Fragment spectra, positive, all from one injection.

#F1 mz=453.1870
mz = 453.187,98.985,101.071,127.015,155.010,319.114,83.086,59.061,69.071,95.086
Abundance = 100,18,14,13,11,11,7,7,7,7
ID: Fragments with one fitting formula: 101.071 C4H9N2O+, 95.086 C7H11+, 83.086 C6H11+, 69.071 C5H9+, 59.061 C2H7N2+. Retention 15.3 min.

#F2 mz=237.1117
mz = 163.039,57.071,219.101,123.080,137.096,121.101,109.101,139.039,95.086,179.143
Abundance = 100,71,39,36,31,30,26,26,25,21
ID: Fragments with one fitting formula: 121.101 C9H13+, 109.101 C8H13+, 95.086 C7H11+, 57.071 C4H9+. Retention 15.4 min.

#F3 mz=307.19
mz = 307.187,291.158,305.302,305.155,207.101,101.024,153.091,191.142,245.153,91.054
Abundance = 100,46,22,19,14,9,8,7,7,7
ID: Fragments with one fitting formula: 101.024 C4H5O3+, 91.054 C7H7+. Retention 15.1 min.

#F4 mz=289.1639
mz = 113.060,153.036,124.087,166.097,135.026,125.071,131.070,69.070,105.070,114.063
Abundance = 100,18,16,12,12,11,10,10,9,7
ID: Fragments with one fitting formula: 124.087 C6H10N3+, 113.060 C6H9O2+, 105.070 C8H9+, 69.070 C5H9+. Retention 15.3 min.

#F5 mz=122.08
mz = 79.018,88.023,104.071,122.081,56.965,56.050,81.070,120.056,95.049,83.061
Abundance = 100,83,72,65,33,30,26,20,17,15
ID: Fragments with one fitting formula: 104.071 C4H10NO2+. Retention 15.1 min.

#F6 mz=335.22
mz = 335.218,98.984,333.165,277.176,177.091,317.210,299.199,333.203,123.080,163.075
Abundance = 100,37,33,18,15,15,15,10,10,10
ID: No annotation. Retention 15.2 min.

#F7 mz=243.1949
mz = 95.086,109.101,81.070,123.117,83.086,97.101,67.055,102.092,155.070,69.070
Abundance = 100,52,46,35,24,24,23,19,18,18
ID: Fragments with one fitting formula: 123.117 C9H15+, 109.101 C8H13+, 97.101 C7H13+, 95.086 C7H11+, 83.086 C6H11+, 81.070 C6H9+, 69.070 C5H9+, 67.055 C5H7+. Retention 15.1 min.

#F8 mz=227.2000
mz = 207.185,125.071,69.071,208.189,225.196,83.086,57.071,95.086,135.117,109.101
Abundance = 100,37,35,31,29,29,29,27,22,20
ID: Fragments with one fitting formula: 109.101 C8H13+, 95.086 C7H11+, 83.086 C6H11+, 69.071 C5H9+, 57.071 C4H9+. Retention 15.4 min.

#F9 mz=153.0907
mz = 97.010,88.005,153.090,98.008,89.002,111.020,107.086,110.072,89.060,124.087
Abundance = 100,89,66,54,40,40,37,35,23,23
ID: Fragments with one fitting formula: 124.087 C6H10N3+, 110.072 C5H8N3+, 107.086 C8H11+, 89.060 C4H9O2+. Possible markers: 110.072 (histidine immonium), 89.060 (polyethylene glycol unit). Retention 15.6 min.

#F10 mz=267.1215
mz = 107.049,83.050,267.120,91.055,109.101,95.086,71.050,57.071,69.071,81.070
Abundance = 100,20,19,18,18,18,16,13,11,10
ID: Fragments with one fitting formula: 109.101 C8H13+, 107.049 C7H7O+, 95.086 C7H11+, 91.055 C7H7+, 83.050 C5H7O+, 81.070 C6H9+, 71.050 C4H7O+, 69.071 C5H9+, 57.071 C4H9+. Possible markers: 91.055 (benzyl or tropylium). Retention 15.1 min.

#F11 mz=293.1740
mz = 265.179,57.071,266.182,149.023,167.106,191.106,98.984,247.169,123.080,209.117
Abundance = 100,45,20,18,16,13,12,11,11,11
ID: Fragments with one fitting formula: 123.080 C8H11O+, 57.071 C4H9+. Retention 15.3 min.

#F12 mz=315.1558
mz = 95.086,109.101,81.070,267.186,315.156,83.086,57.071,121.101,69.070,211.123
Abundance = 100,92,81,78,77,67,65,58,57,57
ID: Fragments with one fitting formula: 121.101 C9H13+, 109.101 C8H13+, 95.086 C7H11+, 83.086 C6H11+, 81.070 C6H9+, 69.070 C5H9+, 57.071 C4H9+. Retention 15.3 min.

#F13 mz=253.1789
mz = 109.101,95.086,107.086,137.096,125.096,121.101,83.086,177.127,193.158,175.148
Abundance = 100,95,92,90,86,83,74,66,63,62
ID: Fragments with one fitting formula: 121.101 C9H13+, 109.101 C8H13+, 107.086 C8H11+, 95.086 C7H11+, 83.086 C6H11+. Retention 15.0 min.

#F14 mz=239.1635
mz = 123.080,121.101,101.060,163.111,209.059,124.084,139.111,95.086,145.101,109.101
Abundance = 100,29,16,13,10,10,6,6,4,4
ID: Fragments with one fitting formula: 121.101 C9H13+, 101.060 C5H9O2+, 95.086 C7H11+. Retention 15.3 min.

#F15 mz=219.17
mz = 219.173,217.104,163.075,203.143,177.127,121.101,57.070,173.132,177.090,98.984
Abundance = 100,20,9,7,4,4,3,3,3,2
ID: Fragments with one fitting formula: 57.070 C4H9+. Retention 15.3 min.

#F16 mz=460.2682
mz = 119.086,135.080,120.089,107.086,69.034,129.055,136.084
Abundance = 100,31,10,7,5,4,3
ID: Fragments with one fitting formula: 119.086 C9H11+, 107.086 C8H11+, 69.034 C4H5O+. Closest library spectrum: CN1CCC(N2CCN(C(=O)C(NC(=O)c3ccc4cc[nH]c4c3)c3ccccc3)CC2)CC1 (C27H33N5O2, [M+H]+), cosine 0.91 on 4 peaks; too weak to name it. Retention 15.5 min.

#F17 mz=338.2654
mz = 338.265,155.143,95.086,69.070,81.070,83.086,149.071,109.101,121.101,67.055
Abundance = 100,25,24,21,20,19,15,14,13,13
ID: Fragments with one fitting formula: 121.101 C9H13+, 109.101 C8H13+, 95.086 C7H11+, 83.086 C6H11+, 81.070 C6H9+, 69.070 C5H9+, 67.055 C5H7+. Retention 15.3 min.

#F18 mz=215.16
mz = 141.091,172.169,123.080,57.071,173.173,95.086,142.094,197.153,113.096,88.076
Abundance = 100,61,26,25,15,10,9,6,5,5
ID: Fragments with one fitting formula: 57.071 C4H9+. Retention 15.0 min.

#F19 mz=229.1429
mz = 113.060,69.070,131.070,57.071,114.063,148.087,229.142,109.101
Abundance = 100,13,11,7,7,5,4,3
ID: Fragments with one fitting formula: 148.087 C8H10N3+, 113.060 C6H9O2+, 69.070 C5H9+, 57.071 C4H9+. Retention 15.3 min.

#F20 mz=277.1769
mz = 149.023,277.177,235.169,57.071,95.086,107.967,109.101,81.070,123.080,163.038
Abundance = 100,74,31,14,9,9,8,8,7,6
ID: Fragments with one fitting formula: 109.101 C8H13+, 95.086 C7H11+, 81.070 C6H9+, 57.071 C4H9+. Retention 15.4 min.

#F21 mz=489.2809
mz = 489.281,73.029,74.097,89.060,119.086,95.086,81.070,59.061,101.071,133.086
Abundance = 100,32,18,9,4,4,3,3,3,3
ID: Fragments with one fitting formula: 119.086 C9H11+, 101.071 C4H9N2O+, 95.086 C7H11+, 89.060 C4H9O2+, 81.070 C6H9+, 74.097 C4H12N+, 73.029 C3H5O2+, 59.061 C2H7N2+. Possible markers: 89.060 (polyethylene glycol unit). Retention 15.6 min.

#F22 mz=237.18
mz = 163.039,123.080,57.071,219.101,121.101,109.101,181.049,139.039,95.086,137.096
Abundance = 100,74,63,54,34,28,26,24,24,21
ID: Fragments with one fitting formula: 57.071 C4H9+. Retention 15.4 min.

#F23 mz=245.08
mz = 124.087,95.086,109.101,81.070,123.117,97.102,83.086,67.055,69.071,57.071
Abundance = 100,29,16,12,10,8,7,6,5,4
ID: Fragments with one fitting formula: 124.087 C6H10N3+, 109.101 C8H13+, 95.086 C7H11+, 83.086 C6H11+, 81.070 C6H9+, 67.055 C5H7+. Retention 15.2 min.

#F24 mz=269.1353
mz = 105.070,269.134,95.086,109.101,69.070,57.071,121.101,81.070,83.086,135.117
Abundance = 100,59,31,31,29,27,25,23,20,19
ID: Fragments with one fitting formula: 109.101 C8H13+, 105.070 C8H9+, 95.086 C7H11+, 83.086 C6H11+, 81.070 C6H9+, 69.070 C5H9+, 57.071 C4H9+. Retention 15.2 min.

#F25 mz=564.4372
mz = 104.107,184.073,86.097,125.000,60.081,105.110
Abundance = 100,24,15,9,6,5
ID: Fragments with one fitting formula: 104.107 C5H14NO+, 86.097 C5H12N+, 60.081 C3H10N+. Possible markers: 104.107 (choline). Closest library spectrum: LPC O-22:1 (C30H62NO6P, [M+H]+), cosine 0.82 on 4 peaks; too weak to name it. Retention 15.4 min.

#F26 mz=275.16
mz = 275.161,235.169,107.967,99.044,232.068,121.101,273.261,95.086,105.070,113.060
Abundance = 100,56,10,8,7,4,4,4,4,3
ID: Fragments with one fitting formula: 121.101 C9H13+, 113.060 C6H9O2+, 105.070 C8H9+, 99.044 C5H7O2+, 95.086 C7H11+. Retention 15.1 min.

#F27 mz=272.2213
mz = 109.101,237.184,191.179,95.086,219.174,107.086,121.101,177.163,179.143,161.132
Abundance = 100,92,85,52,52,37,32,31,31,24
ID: Fragments with one fitting formula: 109.101 C8H13+, 95.086 C7H11+. Retention 15.4 min.

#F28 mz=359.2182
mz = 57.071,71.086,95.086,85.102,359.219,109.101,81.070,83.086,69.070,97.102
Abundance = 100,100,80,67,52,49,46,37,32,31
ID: Fragments with one fitting formula: 109.101 C8H13+, 97.102 C7H13+, 95.086 C7H11+, 85.102 C6H13+, 83.086 C6H11+, 81.070 C6H9+, 71.086 C5H11+, 69.070 C5H9+, 57.071 C4H9+. Retention 15.5 min.

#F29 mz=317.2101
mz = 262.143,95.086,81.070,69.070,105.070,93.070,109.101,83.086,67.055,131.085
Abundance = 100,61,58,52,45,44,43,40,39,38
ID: Fragments with one fitting formula: 131.085 C10H11+, 109.101 C8H13+, 105.070 C8H9+, 95.086 C7H11+, 93.070 C7H9+, 83.086 C6H11+, 81.070 C6H9+, 69.070 C5H9+, 67.055 C5H7+. Retention 15.0 min.

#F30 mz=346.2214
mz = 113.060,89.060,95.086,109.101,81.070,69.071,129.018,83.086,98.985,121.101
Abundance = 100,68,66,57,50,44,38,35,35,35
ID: Fragments with one fitting formula: 121.101 C9H13+, 113.060 C6H9O2+, 109.101 C8H13+, 95.086 C7H11+, 89.060 C4H9O2+, 83.086 C6H11+, 81.070 C6H9+, 69.071 C5H9+. Possible markers: 89.060 (polyethylene glycol unit). Retention 15.6 min.

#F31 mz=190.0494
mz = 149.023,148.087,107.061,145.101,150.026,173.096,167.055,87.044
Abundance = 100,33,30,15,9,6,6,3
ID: Not annotated. Retention 15.2 min.

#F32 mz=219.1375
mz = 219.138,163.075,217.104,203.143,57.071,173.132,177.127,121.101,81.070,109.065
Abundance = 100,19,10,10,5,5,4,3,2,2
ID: Fragments with one fitting formula: 173.132 C13H17+, 121.101 C9H13+, 109.065 C7H9O+, 81.070 C6H9+, 57.071 C4H9+. Retention 15.3 min.

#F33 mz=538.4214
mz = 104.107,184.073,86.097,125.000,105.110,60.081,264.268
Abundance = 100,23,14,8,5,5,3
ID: Fragments with one fitting formula: 104.107 C5H14NO+, 86.097 C5H12N+. Possible markers: 104.107 (choline). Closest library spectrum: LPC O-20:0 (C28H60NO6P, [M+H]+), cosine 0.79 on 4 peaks; too weak to name it. Retention 15.3 min.

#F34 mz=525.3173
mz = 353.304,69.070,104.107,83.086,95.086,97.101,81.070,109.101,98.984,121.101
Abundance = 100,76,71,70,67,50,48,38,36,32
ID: Fragments with one fitting formula: 121.101 C9H13+, 109.101 C8H13+, 104.107 C5H14NO+, 97.101 C7H13+, 95.086 C7H11+, 83.086 C6H11+, 81.070 C6H9+, 69.070 C5H9+. Possible markers: 104.107 (choline). Retention 15.3 min.

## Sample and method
Source: Nostoc punctiforme
MS platform: Q Exactive
Preparation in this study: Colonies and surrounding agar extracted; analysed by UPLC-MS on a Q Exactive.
Run details: genotype: wild type; extract: colony and surrounding agar; strain: ATCC 29133 (PCC 73102); medium: BG110 agar (no nitrogen)
Study: Nostoc punctiforme ATCC 29133
Accession: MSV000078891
